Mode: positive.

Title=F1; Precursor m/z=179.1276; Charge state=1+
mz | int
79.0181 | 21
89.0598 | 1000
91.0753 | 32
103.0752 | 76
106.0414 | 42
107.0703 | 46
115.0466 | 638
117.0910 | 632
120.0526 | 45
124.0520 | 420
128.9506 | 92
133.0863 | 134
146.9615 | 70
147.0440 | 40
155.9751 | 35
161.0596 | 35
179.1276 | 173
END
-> Ion C8H19O4+, likely [M+H]+ of C8H18O4; structure open. This spectrum alone may not be enough to confirm it. Confidence 0.70. Eluted at 372 s.
Peak assignments: 179.1276 = precursor | 133.0863 = C6H13O3+ loss of C2H6O | 117.0910 = C6H13O2+ loss of C2H6O2 | 107.0703 = C4H11O3+ loss of C4H8O | 103.0752 = C5H11O2+ loss of C3H8O2 | 89.0598 = C4H9O2+ loss of C4H10O2
Chance of each structure for C8H18O4 [M+H]+: 2-[2-(2-Ethoxyethoxy)ethoxy]ethanol, CCOCCOCCOCCO: 0.43 | 2-(2-(2-ethoxyethoxy)ethoxy)ethanol, COCCOCCOCCOC: 0.07 | something else: 0.50

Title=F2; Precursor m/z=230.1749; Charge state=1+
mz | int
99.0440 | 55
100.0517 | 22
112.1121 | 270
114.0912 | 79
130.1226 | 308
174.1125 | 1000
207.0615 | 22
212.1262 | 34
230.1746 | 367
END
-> Likely Icaridin, CCC(C)OC(=O)N1CCCCC1CCO (C12H23NO3, [M+H]+). Class: Piperidines. Confidence 0.81. Eluted at 404 s.
Peak assignments: 230.1746 = precursor | 174.1125 = C8H16NO3+ loss of C4H8 | 130.1226 = C7H16NO+ | 114.0912 = C6H12NO+ | 112.1121 = C7H14N+ | 99.0440 = C5H7O2+
Chance of each structure for C12H23NO3 [M+H]+: Icaridin, CCC(C)OC(=O)N1CCCCC1CCO: 0.81 | something else: 0.19

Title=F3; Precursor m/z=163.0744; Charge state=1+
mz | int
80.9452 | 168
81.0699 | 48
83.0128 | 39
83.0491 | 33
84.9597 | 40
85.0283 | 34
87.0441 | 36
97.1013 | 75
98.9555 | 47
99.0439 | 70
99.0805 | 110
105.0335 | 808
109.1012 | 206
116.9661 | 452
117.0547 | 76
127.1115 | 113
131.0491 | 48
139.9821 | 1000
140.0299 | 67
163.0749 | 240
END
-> Ion formula probably C10H11O2+. A better scan would help confirm this. Much of the strong signal is not assigned to this ion. Eluted at 360 s.

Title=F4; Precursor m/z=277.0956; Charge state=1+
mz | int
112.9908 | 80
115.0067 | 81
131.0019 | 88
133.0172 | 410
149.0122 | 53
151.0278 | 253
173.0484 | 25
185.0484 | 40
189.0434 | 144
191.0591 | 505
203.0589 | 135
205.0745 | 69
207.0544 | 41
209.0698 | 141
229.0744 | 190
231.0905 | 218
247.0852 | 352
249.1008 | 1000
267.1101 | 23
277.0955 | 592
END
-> Likely calcium adduct ion: CaC10H21O6+. Confidence 0.95. Eluted at 394 s.

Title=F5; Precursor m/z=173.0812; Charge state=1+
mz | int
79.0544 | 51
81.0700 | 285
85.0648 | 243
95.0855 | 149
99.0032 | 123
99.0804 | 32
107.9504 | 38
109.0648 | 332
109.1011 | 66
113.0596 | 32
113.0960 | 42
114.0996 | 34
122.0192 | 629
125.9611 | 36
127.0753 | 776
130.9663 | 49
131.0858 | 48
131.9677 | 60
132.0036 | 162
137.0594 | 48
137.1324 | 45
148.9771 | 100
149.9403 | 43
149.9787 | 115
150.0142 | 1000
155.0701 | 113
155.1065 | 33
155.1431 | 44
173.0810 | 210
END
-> Ion formula probably C8H13O4+. This spectrum alone may not be enough to confirm it. Much of the strong signal is not assigned to this ion. Eluted at 411 s.

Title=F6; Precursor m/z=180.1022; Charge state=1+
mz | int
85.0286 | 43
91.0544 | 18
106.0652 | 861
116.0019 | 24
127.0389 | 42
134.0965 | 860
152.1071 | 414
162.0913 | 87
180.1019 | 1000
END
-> Tentatively fusaric acid, CCCCc1ccc(C(=O)O)nc1 (C10H13NO2, [M+H]+). Confidence 0.52. Eluted at 350 s.
Peak assignments: 180.1019 = precursor | 162.0913 = C10H12NO+ loss of H2O | 152.1071 = C9H14NO+ loss of CO | 134.0965 = C9H12N+ loss of CH2O2 | 106.0652 = C7H8N+ loss of C3H6O2 | 85.0286 = C4H5O2+ loss of C6H9N
Chance of each structure for C10H13NO2 [M+H]+: fusaric acid, CCCCc1ccc(C(=O)O)nc1: 0.52 | something else: 0.48

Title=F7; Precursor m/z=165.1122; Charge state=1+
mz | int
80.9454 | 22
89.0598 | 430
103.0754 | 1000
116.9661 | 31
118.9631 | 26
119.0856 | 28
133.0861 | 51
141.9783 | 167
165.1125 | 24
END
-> Likely Triethylene glycol monomethyl ether, COCCOCCOCCO (C7H16O4, [M+H]+). Class: Organooxygen compounds. Confidence 0.73. Eluted at 349 s.
Peak assignments: 165.1125 = precursor | 133.0861 = C6H13O3+ loss of CH4O | 103.0754 = C5H11O2+ loss of C2H6O2 | 89.0598 = C4H9O2+ loss of C3H8O2
Chance of each structure for C7H16O4 [M+H]+: Triethylene glycol monomethyl ether, COCCOCCOCCO: 0.73 | 1-[1-(1-methoxyethoxy)ethoxy]ethanol, COC(C)OC(C)OC(C)O: 0.04 | something else: 0.23

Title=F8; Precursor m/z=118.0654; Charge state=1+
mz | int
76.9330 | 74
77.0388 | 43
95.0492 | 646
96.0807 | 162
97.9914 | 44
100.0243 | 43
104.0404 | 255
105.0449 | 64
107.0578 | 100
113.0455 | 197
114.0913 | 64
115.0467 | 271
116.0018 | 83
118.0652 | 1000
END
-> Ion formula probably C8H8N+. This spectrum alone may not be enough to confirm it. Eluted at 383 s.

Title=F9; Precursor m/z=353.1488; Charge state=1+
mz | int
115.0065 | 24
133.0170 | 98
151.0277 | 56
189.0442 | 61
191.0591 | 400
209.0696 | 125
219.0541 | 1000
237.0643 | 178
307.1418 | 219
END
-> Candidate ion formulas, none certain: C12H25N4O6S+ 0.27. Eluted at 340 s.

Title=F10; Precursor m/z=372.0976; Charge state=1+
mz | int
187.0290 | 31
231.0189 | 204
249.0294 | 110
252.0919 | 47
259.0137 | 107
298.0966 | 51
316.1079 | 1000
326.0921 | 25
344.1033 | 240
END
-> Ion formula probably C21H14N3O4+. Confidence 0.89. Eluted at 382 s.
Peak assignments: 344.1033 = C20H14N3O3+ loss of CO | 316.1079 = C19H14N3O2+ loss of C2O2 | 298.0966 = C19H12N3O+ loss of C2H2O3

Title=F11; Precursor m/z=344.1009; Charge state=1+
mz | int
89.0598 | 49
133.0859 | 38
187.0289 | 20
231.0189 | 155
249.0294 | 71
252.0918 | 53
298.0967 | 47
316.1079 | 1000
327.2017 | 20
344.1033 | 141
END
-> Candidate ion formulas, none certain: C11H24NO7P2+ 0.12. Eluted at 381 s.

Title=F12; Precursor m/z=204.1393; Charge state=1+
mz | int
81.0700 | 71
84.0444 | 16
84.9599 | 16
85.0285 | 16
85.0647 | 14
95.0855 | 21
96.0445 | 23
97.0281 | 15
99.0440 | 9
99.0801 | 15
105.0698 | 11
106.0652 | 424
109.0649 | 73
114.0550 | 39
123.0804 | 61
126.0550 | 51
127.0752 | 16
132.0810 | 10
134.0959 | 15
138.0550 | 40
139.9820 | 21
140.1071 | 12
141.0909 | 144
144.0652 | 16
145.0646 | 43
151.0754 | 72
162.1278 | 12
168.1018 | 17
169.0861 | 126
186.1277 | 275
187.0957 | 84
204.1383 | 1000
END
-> Ion formula probably C13H18NO+. This spectrum alone may not be enough to confirm it. Confidence 0.73. Eluted at 362 s.
Peak assignments: 204.1383 = precursor | 186.1277 = C13H16N+ loss of H2O | 145.0646 = C10H9O+ loss of C3H9N | 123.0804 = C8H11O+ loss of C5H7N | 109.0649 = C7H9O+ loss of C6H9N | 106.0652 = C7H8N+ loss of C6H10O | 96.0445 = C5H6NO+ | 95.0855 = C7H11+ | 81.0700 = C6H9+

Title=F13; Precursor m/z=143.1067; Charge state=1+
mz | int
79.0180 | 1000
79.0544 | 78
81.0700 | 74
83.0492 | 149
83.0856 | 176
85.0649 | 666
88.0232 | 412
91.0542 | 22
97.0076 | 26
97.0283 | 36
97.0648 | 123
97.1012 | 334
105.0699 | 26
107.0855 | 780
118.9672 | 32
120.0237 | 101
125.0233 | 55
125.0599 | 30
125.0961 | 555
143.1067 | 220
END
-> Ion C8H15O2+, likely [M+H]+ of C8H14O2; structure open. Confidence 0.90. Eluted at 361 s.
Peak assignments: 143.1067 = precursor | 125.0961 = C8H13O+ loss of H2O | 107.0855 = C8H11+ loss of 2 H2O | 97.1012 = C7H13+ loss of CH2O2 | 97.0648 = C6H9O+ loss of C2H6O | 85.0649 = C5H9O+ loss of C3H6O | 83.0856 = C6H11+ loss of C2H4O2 | 83.0492 = C5H7O+ loss of C3H8O | 81.0700 = C6H9+ loss of C2H6O2 | 79.0544 = C6H7+ loss of C2H8O2
Chance of each structure for C8H14O2 [M+H]+: octane-2,7-dione, CC(=O)CCCCC(C)=O: 0.05 | 3-methylheptane-2,6-dione, CC(=O)CCC(C)C(C)=O: 0.04 | 2-methyl-6-oxoheptanal, CC(=O)CCCC(C)C=O: 0.03 | something else: 0.88

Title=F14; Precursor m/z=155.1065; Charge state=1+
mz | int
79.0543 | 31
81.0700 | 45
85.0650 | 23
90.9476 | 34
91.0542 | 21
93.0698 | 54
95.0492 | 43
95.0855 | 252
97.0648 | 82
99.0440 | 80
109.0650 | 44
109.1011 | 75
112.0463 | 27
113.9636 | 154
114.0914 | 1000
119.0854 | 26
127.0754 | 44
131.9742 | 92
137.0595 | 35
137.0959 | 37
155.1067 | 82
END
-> Ion C9H15O2+, likely [M+H]+ of C9H14O2; structure open. Much of the strong signal is not assigned to this ion. Eluted at 393 s.

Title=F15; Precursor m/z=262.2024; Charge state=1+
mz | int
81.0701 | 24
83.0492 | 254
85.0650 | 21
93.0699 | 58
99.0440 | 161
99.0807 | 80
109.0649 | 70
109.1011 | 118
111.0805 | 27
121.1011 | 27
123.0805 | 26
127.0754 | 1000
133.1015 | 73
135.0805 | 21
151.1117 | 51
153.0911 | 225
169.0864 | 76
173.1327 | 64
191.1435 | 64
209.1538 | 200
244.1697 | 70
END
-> Ion C13H28NO4+, likely [M+NH4]+ of C13H24O4; structure open. Confidence 0.86. Eluted at 417 s.
Peak assignments: 209.1538 = C13H21O2+ loss of 2 H2O + NH3 | 191.1435 = C13H19O+ loss of H9NO3 | 173.1327 = C13H17+ loss of H11NO4 | 151.1117 = C10H15O+ | 133.1015 = C10H13+ | 127.0754 = C7H11O2+ | 109.1011 = C8H13+ | 109.0649 = C7H9O+ | 99.0807 = C6H11O+ | 99.0440 = C5H7O2+ | 93.0699 = C7H9+ | 83.0492 = C5H7O+

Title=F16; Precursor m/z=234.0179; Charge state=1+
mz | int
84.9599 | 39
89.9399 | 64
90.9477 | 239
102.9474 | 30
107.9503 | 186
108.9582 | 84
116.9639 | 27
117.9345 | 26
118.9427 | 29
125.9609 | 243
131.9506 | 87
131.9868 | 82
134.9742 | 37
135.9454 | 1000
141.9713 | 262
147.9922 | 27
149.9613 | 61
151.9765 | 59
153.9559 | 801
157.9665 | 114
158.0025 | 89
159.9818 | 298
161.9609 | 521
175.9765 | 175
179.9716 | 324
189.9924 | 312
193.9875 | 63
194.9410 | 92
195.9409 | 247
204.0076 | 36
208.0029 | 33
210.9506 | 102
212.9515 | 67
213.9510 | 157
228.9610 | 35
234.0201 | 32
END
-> Reads as inorganic or metal-containing ion. Confidence 0.80. Eluted at 340 s.
